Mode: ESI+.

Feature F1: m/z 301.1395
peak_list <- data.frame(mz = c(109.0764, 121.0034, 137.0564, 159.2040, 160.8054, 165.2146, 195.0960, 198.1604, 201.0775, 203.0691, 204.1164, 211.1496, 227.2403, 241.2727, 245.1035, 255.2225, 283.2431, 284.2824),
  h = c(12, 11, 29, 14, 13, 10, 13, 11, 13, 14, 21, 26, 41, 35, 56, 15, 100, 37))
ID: Ion formula C16H22NaO4+; adduct and structure open. Another ion of the same compound would help confirm this. Observed at 1490 s.

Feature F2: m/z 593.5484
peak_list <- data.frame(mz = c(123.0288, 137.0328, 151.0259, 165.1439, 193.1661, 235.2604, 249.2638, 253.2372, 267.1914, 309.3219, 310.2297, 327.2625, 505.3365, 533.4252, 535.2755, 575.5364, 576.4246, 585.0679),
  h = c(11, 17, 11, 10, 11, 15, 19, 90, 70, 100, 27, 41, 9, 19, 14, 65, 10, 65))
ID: Tentative composition C38H73O4+. Observed at 1479 s.

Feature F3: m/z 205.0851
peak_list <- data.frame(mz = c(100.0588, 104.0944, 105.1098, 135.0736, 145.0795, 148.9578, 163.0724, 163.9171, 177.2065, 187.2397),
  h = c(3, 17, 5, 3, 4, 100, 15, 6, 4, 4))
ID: Tentative composition C12H13O3+. This scan alone may not settle the call. Some main peaks are unassigned, so the spectrum may be mixed. Observed at 1490 s.

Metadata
Organism: Homo sapiens
Mass spectrometer: LTQ Velos ETD
Method: lipidomics LC-MS/MS positive mode
Material: cerebrospinal fluid
Clinical group: undiagnosed disease patient or family member
Data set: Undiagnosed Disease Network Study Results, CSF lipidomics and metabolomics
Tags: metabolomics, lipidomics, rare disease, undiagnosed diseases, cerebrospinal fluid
